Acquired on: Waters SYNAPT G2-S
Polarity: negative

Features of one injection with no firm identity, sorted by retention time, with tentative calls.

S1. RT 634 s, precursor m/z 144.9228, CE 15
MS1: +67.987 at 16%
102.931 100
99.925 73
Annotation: Reads as metal adduct ion. A better scan would help confirm this.

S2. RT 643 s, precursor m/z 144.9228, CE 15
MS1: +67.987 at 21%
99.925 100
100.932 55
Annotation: Reads as metal adduct ion. A better scan would help confirm this.

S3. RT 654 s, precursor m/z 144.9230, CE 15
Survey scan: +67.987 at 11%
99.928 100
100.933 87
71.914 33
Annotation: Reads as inorganic or metal-containing ion. A better scan would help confirm this.
